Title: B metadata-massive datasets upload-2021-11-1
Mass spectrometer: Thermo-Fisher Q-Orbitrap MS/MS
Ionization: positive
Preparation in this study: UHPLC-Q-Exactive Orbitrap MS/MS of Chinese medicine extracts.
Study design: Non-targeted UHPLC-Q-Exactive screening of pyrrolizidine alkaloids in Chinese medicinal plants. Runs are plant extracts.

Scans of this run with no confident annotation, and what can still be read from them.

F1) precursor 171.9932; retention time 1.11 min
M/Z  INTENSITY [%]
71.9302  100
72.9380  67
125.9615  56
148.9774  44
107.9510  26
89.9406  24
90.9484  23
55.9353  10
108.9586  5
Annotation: Reads as inorganic or metal-containing ion. (p = 0.80)

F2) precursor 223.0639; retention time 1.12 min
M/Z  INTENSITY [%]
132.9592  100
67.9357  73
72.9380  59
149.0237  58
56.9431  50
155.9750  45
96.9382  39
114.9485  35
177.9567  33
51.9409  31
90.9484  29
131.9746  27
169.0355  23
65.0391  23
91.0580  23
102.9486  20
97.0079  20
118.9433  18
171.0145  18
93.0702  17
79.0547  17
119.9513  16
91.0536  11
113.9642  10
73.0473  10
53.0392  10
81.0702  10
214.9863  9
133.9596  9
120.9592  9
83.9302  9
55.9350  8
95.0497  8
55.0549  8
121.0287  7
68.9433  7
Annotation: Reads as iron adduct ion (FeC8H15N4+). A better scan would help confirm this. (p = 0.81)

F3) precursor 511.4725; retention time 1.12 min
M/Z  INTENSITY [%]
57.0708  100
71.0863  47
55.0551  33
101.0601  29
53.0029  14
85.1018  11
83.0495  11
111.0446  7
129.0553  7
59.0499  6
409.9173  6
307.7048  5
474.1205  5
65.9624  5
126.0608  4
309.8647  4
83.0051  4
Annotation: Tentative composition C32H63O4+. Likely class: Fatty Acyls. (p = 0.75).
Peaks:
53.0029 = C3HO+
55.0551 = C4H7+
57.0708 = C4H9+
59.0499 = C3H7O+
71.0863 = C5H11+
83.0495 = C5H7O+
85.1018 = C6H13+
101.0601 = C5H9O2+
111.0446 = C6H7O2+
129.0553 = C6H9O3+

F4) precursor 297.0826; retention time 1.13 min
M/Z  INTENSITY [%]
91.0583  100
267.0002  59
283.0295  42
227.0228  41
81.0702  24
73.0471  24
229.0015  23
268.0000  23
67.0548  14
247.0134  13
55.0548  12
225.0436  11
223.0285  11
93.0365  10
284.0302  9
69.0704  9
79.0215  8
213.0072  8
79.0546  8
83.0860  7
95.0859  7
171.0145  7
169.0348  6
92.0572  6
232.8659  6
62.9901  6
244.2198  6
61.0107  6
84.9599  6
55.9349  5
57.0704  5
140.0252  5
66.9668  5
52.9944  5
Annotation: Reads as siloxane background ion. (p = 0.95)

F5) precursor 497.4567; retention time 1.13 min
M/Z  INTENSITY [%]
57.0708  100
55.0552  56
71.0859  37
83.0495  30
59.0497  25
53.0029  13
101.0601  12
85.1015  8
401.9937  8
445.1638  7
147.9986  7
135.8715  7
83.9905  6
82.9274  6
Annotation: Tentative composition C31H61O4+. Likely class: Fatty Acyls. (p = 0.81).
Peaks:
53.0029 = C3HO+
55.0552 = C4H7+
57.0708 = C4H9+
59.0497 = C3H7O+
71.0859 = C5H11+
83.0495 = C5H7O+
85.1015 = C6H13+
101.0601 = C5H9O2+

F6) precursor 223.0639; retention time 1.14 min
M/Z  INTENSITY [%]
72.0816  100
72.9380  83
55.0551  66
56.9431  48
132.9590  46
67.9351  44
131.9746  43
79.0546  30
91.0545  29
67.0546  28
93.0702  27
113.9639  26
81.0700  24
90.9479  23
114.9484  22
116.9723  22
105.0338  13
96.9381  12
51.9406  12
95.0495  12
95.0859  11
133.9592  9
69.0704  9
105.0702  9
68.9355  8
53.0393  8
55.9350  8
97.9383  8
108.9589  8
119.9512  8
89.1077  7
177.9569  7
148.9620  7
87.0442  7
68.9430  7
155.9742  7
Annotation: Reads as iron adduct ion (FeC8H15N4+). A better scan would help confirm this. (p = 0.81)

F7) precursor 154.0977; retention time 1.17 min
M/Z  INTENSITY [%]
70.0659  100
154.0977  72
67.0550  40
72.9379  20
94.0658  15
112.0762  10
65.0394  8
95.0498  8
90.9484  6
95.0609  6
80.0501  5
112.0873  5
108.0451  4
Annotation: Tentative composition C7H12N3O+. (p = 0.69).
Peaks:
65.0394 = C5H5+
67.0550 = C5H7+
70.0659 = C4H8N+
80.0501 = C5H6N+
94.0658 = C6H8N+
95.0498 = C6H7O+
95.0609 = C5H7N2+
108.0451 = C6H6NO+
112.0762 = C6H10NO+
112.0873 = C5H10N3+
154.0977 = C7H12N3O+ (precursor)
Ranked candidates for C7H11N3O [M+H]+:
21% N=C1NC(=O)CC2CCCN12
79% none of these

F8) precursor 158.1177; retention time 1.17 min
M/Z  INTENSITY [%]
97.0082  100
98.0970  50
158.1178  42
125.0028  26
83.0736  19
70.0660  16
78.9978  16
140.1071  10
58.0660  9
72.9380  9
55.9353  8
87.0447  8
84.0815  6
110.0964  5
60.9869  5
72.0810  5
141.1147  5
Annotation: Tentative composition C8H16NO2+. Much of the strong signal is not assigned to this ion.
